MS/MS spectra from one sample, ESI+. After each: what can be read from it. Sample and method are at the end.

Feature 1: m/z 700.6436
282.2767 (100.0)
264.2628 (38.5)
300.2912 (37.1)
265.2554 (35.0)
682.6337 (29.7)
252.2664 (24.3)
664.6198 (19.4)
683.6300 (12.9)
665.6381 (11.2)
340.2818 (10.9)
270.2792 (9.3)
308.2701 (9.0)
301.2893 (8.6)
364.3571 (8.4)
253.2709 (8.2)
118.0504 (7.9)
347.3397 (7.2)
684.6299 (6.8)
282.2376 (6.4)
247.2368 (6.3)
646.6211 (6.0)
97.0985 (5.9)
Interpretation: Ion C42H86NO6+, likely [M+H]+ of C42H85NO6; structure open. RT = 692 s

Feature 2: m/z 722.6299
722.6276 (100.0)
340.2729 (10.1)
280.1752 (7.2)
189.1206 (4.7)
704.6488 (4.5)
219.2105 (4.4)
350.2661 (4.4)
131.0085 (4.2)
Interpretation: Ion formula probably C42H85NNaO6+. This ion alone may not settle the call. RT = 693 s.
Peak assignments: 722.6276 C42H85NNaO6+ precursor; 350.2661 C19H37NNaO3+; 280.1752 C12H26NO6+; 219.2105 C16H27+

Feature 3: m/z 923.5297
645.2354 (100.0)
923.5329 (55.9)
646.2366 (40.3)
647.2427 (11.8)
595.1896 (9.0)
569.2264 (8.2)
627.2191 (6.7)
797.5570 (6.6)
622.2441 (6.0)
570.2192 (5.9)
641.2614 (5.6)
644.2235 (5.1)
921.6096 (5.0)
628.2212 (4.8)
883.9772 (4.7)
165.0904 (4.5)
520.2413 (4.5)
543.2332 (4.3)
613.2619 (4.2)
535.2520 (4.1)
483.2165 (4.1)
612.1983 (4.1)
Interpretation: Ion formula probably C55H72N4NaO7+. RT = 709 s

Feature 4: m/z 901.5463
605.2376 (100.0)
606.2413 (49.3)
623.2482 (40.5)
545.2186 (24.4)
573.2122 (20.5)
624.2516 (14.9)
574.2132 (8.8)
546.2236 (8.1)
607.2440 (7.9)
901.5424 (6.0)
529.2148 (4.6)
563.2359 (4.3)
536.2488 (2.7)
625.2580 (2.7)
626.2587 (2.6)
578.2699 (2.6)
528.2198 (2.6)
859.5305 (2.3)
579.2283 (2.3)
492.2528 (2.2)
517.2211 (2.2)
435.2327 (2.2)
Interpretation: Ion C55H73N4O7+, likely [M+H]+ of C55H72N4O7; structure open. Class: Tetrapyrroles and derivatives. RT = 710 s.
Candidates for C55H72N4O7 [M+H]+, with the chance of each: C=Cc1c(C)c2cc3nc(c4c5[nH]c(cc6nc(cc1[nH]2)C(C=O)=C6CC)c(C)c5C(=O)C4(O)C(=O)OC)C(CCC(=O)OCC=C(C)CCCC(C)CCCC(C)CCCC(C)C)C3C: 0.32; not listed: 0.68
Peak assignments: 901.5424 C55H73N4O7+ precursor; 623.2482 C35H35N4O7+; 605.2376 C35H33N4O6+; 573.2122 C34H29N4O5+; 545.2186 C33H29N4O4+

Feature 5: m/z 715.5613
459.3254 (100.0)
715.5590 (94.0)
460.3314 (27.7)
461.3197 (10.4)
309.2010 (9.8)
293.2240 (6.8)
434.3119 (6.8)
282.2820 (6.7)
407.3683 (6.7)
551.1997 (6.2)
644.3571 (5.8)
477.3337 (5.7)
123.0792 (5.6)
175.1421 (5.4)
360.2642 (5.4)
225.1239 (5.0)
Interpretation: Ion formula probably C46H76NaO4+. This ion alone may not settle the call. RT = 721 s

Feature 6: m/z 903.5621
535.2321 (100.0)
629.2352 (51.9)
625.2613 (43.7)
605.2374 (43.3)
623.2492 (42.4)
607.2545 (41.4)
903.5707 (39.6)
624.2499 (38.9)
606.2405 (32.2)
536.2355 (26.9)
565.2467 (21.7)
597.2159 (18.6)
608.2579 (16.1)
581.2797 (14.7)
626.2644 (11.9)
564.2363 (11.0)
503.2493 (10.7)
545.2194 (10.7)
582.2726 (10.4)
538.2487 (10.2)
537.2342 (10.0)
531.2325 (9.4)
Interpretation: [M+H]+ of C55H74N4O7; a weak lead is C=Cc1c(C)c2cc3nc(c4c5nc(cc6[nH]c(cc1[nH]2)c(C)c6CC)C(C)=C5C(=O)OC4(O)C(=O)OC)C(CCC(=O)OCC=C(C)CCCC(C)CCCC(C)CCCC(C)C)C3C or something close to it. This scan alone may not settle the call. RT = 727 s.
Candidates for C55H74N4O7 [M+H]+, with the chance of each: C=Cc1c(C)c2cc3nc(c4c5nc(cc6[nH]c(cc1[nH]2)c(C)c6CC)C(C)=C5C(=O)OC4(O)C(=O)OC)C(CCC(=O)OCC=C(C)CCCC(C)CCCC(C)CCCC(C)C)C3C: 0.57; not listed: 0.43
Peak assignments: 903.5707 C55H75N4O7+ precursor; 623.2492 C35H35N4O7+; 607.2545 C35H35N4O6+; 605.2374 C35H33N4O6+; 582.2726 C35H38N2O6+•; 581.2797 C36H39NO6+•; 565.2467 C33H33N4O5+; 564.2363 C35H34NO6+; 545.2194 C33H29N4O4+; 538.2487 C38H34O3+•; 535.2321 C32H31N4O4+; 503.2493 C25H35N4O7+

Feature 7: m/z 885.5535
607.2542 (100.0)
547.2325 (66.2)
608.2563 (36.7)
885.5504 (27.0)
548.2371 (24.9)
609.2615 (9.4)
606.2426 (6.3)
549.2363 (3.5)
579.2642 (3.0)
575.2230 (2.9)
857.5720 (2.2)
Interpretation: Ion C55H73N4O6+, likely [M+H]+ of C55H72N4O6; structure open. Class: Tetrapyrroles and derivatives. RT = 728 s.
Candidates for C55H72N4O6 [M+H]+, with the chance of each: C=CC1=C(C)C2=NC1=CC1=NC(=C(CC)C1=CO)C=c1[nH]c3c(c1C)C(=O)C(C(=O)OC)C=3C1=NC(=C2)C(C)C1CCC(=O)OCC=C(C)CCCC(C)CCCC(C)CCCC(C)C: 0.30; C=CC1=C(C)C2=NC1=CC1=NC(=CC3=NC4=C(C5=NC(=C2)C(C)C5CCC(=O)OCC=C(C)CCCC(C)CCCC(C)CCCC(C)C)C(O)(C(=O)OC)C(=O)C4=C3C)C(CC)=C1C: 0.07; C=CC1=C2C=C3N=C(C=c4[nH]c5c(c4C)C(=O)C(C(=O)OC)C=5C4=NC(=CC(=N2)C1=CO)C(C)C4CCC(=O)OCC=C(C)CCCC(C)CCCC(C)CCCC(C)C)C(CC)=C3C: 0.04; not listed: 0.59
Peak assignments: 885.5504 C55H73N4O6+ precursor; 607.2542 C35H35N4O6+; 547.2325 C33H31N4O4+

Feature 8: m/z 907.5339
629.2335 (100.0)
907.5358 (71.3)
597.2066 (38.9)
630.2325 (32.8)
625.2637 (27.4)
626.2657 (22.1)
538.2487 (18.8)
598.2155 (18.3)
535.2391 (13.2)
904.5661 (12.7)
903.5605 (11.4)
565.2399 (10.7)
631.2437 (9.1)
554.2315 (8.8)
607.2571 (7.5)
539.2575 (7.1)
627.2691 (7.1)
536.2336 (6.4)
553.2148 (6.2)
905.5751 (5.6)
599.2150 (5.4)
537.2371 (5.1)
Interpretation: Ion formula probably C55H72N4NaO6+. RT = 730 s.
Candidates for C55H72N4O6 [M+Na]+, with the chance of each: C=CC1=C(C)C2=NC1=CC1=NC(=C(CC)C1=CO)C=c1[nH]c3c(c1C)C(=O)C(C(=O)OC)C=3C1=NC(=C2)C(C)C1CCC(=O)OCC=C(C)CCCC(C)CCCC(C)CCCC(C)C: 0.12; CCC1=C(C)C2=NC1=CC1=NC3=C(C4=NC(=CC5=NC(=C2)C(C(C)=O)=C5C)C(C)C4CCC(=O)OCC=C(C)CCCC(C)CCCC(C)CCCC(C)C)C(C(=O)OC)C(=O)C3=C1C (in silico): 0.05; C=CC1=C2C=C3N=C(C=c4[nH]c5c(c4C)C(=O)C(C(=O)OC)C=5C4=NC(=CC(=N2)C1=CO)C(C)C4CCC(=O)OCC=C(C)CCCC(C)CCCC(C)CCCC(C)C)C(CC)=C3C: 0.05; not listed: 0.78
Peak assignments: 907.5358 C55H72N4NaO6+ precursor; 629.2335 C35H34N4NaO6+; 626.2657 C39H36N3O5+; 625.2637 C38H38N2NaO5+; 598.2155 C34H31N4NaO5+•; 565.2399 C31H34N4NaO5+; 536.2336 C36H30N3O2+; 535.2391 C37H31N2O2+

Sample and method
Organism or sample type: Atta texana
Mass spectrometer: maXis
Method: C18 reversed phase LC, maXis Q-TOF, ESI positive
Setting: fungus garden layer C
Material: fungus garden
Extract: dichloromethane-methanol (2:1)
Project: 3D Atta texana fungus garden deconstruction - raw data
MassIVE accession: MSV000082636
